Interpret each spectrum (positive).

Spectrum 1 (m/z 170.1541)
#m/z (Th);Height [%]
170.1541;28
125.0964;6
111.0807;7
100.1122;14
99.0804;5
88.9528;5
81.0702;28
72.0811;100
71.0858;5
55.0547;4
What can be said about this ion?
Likely formula C10H19NO ([M+H]+, ion C10H20NO+). RT = 4.3 min.
Annotated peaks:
170.1541 = precursor
125.0964 = C8H13O+ (C2H7N lost)
111.0807 = C7H11O+ (C3H9N lost)
100.1122 = C6H14N+ (C4H6O lost)
99.0804 = C6H11O+ (C4H9N lost)
81.0702 = C6H9+ (C4H11NO lost)
72.0811 = C4H10N+ (C6H10O lost)
71.0858 = C5H11+ (C5H9NO lost)
55.0547 = C4H7+

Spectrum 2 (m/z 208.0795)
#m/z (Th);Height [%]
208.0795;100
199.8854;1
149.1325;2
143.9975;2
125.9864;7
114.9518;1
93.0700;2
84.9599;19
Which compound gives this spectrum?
Small ions: 93.0700 C7H9+. No formula scored well. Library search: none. RT = 4.4 min

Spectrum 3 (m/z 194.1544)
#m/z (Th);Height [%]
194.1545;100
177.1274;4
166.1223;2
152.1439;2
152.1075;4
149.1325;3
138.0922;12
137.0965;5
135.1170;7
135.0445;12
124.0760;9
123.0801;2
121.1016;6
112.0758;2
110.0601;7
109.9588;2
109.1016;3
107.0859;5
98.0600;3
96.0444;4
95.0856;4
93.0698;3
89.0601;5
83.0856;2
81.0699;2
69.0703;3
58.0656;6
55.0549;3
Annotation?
Likely formula C12H19NO ([M+H]+, ion C12H20NO+). RT = 4.4 min.
Chance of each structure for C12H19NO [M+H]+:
1,10,10-trimethyl-3-azatricyclo[5.2.1.02,6]decan-4-one, CC1(C)C2CCC1(C)C1NC(=O)CC21: 14%
none of these: 86%
Annotated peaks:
194.1545 = precursor
177.1274 = C12H17O+ (NH3 lost)
166.1223 = C10H16NO+ (C2H4 lost)
152.1439 = C10H18N+ (C2H2O lost)
152.1075 = C9H14NO+ (C3H6 lost)
149.1325 = C11H17+ (CH3NO lost)
138.0922 = C8H12NO+ (C4H8 lost)
137.0965 = C9H13O+ (C3H7N lost)
135.1170 = C10H15+ (C2H5NO lost)
124.0760 = C7H10NO+ (C5H10 lost)
123.0801 = C8H11O+ (C4H9N lost)
121.1016 = C9H13+ (C3H7NO lost)
112.0758 = C6H10NO+ (C6H10 lost)
110.0601 = C6H8NO+ (C6H12 lost)
109.1016 = C8H13+ (C4H7NO lost)
107.0859 = C8H11+ (C4H9NO lost)
98.0600 = C5H8NO+ (C7H12 lost)
96.0444 = C5H6NO+ (C7H14 lost)
95.0856 = C7H11+ (C5H9NO lost)
93.0698 = C7H9+
83.0856 = C6H11+
81.0699 = C6H9+
69.0703 = C5H9+
58.0656 = C3H8N+
55.0549 = C4H7+

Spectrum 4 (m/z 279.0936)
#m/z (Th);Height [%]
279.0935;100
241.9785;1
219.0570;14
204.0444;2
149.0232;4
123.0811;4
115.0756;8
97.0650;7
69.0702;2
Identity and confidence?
The ion is C18H16OP+. RT = 4.4 min

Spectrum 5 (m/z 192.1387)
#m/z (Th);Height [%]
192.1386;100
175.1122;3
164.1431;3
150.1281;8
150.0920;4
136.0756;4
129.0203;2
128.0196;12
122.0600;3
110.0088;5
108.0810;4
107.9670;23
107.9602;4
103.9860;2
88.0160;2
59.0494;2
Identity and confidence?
Tentative composition C12H18NO+. RT = 4.4 min

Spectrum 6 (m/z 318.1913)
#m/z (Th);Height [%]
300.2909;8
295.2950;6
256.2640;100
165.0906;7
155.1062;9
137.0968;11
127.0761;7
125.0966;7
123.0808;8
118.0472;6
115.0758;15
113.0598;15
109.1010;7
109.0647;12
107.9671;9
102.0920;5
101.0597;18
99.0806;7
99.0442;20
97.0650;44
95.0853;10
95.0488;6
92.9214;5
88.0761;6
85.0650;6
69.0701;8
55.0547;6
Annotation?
Likely formula C15H24O6 ([M+NH4]+, ion C15H28NO6+). A better scan would help confirm this. RT = 4.5 min.
Annotated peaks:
165.0906 = C10H13O2+
155.1062 = C9H15O2+
137.0968 = C9H13O+
127.0761 = C7H11O2+
125.0966 = C8H13O+
123.0808 = C8H11O+
115.0758 = C6H11O2+
113.0598 = C6H9O2+
109.1010 = C8H13+
109.0647 = C7H9O+
101.0597 = C5H9O2+
99.0806 = C6H11O+
99.0442 = C5H7O2+
97.0650 = C6H9O+
95.0853 = C7H11+
95.0488 = C6H7O+
85.0650 = C5H9O+
69.0701 = C5H9+
55.0547 = C4H7+

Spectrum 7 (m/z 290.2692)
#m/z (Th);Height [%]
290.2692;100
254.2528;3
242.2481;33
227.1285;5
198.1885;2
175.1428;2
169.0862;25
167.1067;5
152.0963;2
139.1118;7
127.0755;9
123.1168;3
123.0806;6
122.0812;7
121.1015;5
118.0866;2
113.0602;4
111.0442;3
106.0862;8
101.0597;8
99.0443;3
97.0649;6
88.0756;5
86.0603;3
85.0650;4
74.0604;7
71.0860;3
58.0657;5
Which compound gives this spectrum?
Likely formula C16H35NO3 ([M+H]+, ion C16H36NO3+). RT = 4.5 min.
Chance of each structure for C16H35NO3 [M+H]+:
N,N-bis(2-hydroxyethyl)dodecan-1-amine oxide, CCCCCCCCCCCC[N+]([O-])(CCO)CCO: 21%
none of these: 79%
Annotated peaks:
290.2692 = precursor
242.2481 = C15H32NO+ (CH4O2 lost)
139.1118 = C9H15O+
127.0755 = C7H11O2+
123.1168 = C9H15+
123.0806 = C8H11O+
122.0812 = C4H12NO3+
121.1015 = C9H13+
118.0866 = C5H12NO2+
113.0602 = C6H9O2+
106.0862 = C4H12NO2+
101.0597 = C5H9O2+
99.0443 = C5H7O2+
97.0649 = C6H9O+
88.0756 = C4H10NO+
86.0603 = C4H8NO+
85.0650 = C5H9O+
74.0604 = C3H8NO+
71.0860 = C5H11+
58.0657 = C3H8N+

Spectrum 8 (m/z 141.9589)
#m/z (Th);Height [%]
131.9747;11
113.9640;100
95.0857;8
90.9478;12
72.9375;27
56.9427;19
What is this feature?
Reads as inorganic or metal-containing ion. RT = 4.6 min

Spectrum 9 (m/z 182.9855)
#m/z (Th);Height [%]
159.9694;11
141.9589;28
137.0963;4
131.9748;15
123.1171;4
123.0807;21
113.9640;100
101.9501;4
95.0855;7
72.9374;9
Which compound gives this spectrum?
Reads as inorganic or metal-containing ion. RT = 4.6 min

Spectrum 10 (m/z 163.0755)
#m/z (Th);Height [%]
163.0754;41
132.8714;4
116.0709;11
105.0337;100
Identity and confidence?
Likely formula C10H10O2 ([M+H]+, ion C10H11O2+). RT = 4.6 min.
Chance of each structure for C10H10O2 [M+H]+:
3-methyl-2,4-benzodioxepine, CC1OC=c2ccccc2=CO1: 22%
Allyl benzoate, C=CCOC(=O)c1ccccc1: 16%
Benzoylacetone, CC(=O)CC(=O)c1ccccc1: 10%
none of these: 52%
Annotated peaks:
163.0754 = precursor
105.0337 = C7H5O+ (C3H6O lost)

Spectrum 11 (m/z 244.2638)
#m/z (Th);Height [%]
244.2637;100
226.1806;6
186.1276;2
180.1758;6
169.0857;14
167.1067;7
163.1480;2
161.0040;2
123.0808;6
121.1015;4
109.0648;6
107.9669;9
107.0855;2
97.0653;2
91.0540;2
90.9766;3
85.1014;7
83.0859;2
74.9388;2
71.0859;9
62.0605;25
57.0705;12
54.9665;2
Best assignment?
Likely formula C15H33NO ([M+H]+, ion C15H34NO+). RT = 4.7 min

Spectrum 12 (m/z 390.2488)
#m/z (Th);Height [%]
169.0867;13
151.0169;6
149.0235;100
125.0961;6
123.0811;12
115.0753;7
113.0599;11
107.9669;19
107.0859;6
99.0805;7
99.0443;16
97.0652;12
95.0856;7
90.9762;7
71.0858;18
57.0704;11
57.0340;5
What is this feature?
Tentative composition C19H36NO7+. A better scan would help confirm this. RT = 4.8 min.
Annotated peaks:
169.0867 = C9H13O3+
149.0235 = C8H5O3+
125.0961 = C8H13O+
123.0811 = C8H11O+
115.0753 = C6H11O2+
113.0599 = C6H9O2+
107.0859 = C8H11+
99.0805 = C6H11O+
99.0443 = C5H7O2+
97.0652 = C6H9O+
95.0856 = C7H11+
71.0858 = C5H11+
57.0704 = C4H9+
57.0340 = C3H5O+

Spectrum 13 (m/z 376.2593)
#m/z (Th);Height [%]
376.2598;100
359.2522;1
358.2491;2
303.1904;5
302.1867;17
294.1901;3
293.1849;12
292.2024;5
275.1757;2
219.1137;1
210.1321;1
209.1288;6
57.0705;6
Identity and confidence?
Likely CC(C)(C)C(=O)Nc1cc(NC(=O)C(C)(C)C)cc(NC(=O)C(C)(C)C)c1 (C21H33N3O3, [M+H]+). Class: Benzene and substituted derivatives. RT = 4.9 min.
Chance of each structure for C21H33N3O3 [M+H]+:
CC(C)(C)C(=O)Nc1cc(NC(=O)C(C)(C)C)cc(NC(=O)C(C)(C)C)c1: 76%
none of these: 24%
Annotated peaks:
376.2598 = precursor
358.2491 = C21H32N3O2+ (H2O lost)
302.1867 = C17H24N3O2+ (C4H10O lost)
292.2024 = C16H26N3O2+ (piece *Nc1cc(NC(=O)C(C)(C)C)cc(NC(=O)C(C)(C)C)c1)
275.1757 = C16H23N2O2+ (piece *c1cc(NC(=O)C(C)(C)C)cc(NC(=O)C(C)(C)C)c1)
219.1137 = C12H15N2O2+
209.1288 = C11H17N2O2+
57.0705 = C4H9+ (piece *C(C)(C)C)

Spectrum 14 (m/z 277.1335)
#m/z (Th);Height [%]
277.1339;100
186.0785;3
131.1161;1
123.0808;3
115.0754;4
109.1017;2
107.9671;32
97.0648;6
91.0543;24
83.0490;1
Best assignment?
Small ions: 123.0808 C8H11O+, 97.0648 C6H9O+, 91.0543 C7H7+. Often a marker: 91.0543 (benzyl or tropylium); isomers are possible. No formula scored well. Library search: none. RT = 5.0 min

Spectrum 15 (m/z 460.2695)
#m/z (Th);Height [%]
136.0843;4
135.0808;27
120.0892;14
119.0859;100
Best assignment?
Small ions: 135.0808 C9H11O+, 119.0859 C9H11+. No formula scored well. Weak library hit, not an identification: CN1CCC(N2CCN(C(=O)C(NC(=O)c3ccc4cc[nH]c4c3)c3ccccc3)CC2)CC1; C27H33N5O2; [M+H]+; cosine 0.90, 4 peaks. RT = 5.1 min

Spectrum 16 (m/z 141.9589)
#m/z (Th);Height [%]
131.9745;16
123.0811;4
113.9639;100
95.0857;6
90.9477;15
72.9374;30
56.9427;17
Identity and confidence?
Reads as inorganic or metal-containing ion. RT = 5.1 min

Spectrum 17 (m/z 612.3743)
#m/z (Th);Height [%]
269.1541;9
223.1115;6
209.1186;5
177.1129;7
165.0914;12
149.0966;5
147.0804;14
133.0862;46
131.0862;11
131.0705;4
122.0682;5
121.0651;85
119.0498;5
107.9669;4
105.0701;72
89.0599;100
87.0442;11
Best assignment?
Likely formula C32H50O10 ([M+NH4]+, ion C32H54NO10+). RT = 5.1 min.
Chance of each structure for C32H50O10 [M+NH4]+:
CC(c1ccccc1)c1ccc(OCCOCCOCCOCCOCCOCCOCCOCCOCCO)cc1 (in silico): 9%
OCCOCCOCCOCCOCCOCCOCCOCCOCCOc1ccccc1CCc1ccccc1 (in silico): 3%
none of these: 88%
Annotated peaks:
269.1541 = C18H21O2+
223.1115 = C16H15O+
209.1186 = C12H17O3+
177.1129 = C8H17O4+
165.0914 = C10H13O2+
149.0966 = C10H13O+
147.0804 = C10H11O+
133.0862 = C6H13O3+
131.0862 = C10H11+
131.0705 = C6H11O3+
121.0651 = C8H9O+
119.0498 = C8H7O+
105.0701 = C8H9+
89.0599 = C4H9O2+
87.0442 = C4H7O2+

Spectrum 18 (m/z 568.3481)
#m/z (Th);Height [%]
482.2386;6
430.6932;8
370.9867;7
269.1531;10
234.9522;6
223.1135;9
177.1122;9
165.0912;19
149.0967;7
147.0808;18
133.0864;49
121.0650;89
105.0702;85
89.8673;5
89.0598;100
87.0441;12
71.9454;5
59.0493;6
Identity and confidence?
Likely formula C30H46O9 ([M+NH4]+, ion C30H50NO9+). RT = 5.1 min.
Chance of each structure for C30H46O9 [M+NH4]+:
CC(c1ccccc1)c1ccc(OCCOCCOCCOCCOCCOCCOCCOCCO)cc1 (in silico): 10%
none of these: 90%
Annotated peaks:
482.2386 = C24H36NO9+ (C6H14 lost)
177.1122 = C8H17O4+
165.0912 = C10H13O2+
149.0967 = C10H13O+
147.0808 = C10H11O+
133.0864 = C6H13O3+
121.0650 = C8H9O+
105.0702 = C8H9+
89.0598 = C4H9O2+
87.0441 = C4H7O2+
59.0493 = C3H7O+

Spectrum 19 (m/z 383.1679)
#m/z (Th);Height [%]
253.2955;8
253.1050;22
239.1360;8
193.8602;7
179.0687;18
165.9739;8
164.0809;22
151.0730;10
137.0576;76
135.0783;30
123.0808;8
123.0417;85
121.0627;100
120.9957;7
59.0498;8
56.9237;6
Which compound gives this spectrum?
Likely formula C17H28O8 ([M+Na]+, ion C17H28NaO8+). A better scan would help confirm this. RT = 5.2 min.
Annotated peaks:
253.1050 = C11H18NaO5+
179.0687 = C8H12NaO3+
151.0730 = C7H12NaO2+
137.0576 = C6H10NaO2+
135.0783 = C7H12NaO+
123.0808 = C8H11O+
123.0417 = C5H8NaO2+
121.0627 = C6H10NaO+
59.0498 = C3H7O+

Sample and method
Organism: Homo sapiens
Mass spectrometer: Q Exactive
Preparation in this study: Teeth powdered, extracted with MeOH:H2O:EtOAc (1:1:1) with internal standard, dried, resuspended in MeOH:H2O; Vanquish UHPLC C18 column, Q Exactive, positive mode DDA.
Treatment: hydrogen peroxide bleaching
Method: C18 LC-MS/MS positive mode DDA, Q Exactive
Material: tooth crown (enamel and dentin)
Data set: phase 3 300 human teeth samples
Keywords: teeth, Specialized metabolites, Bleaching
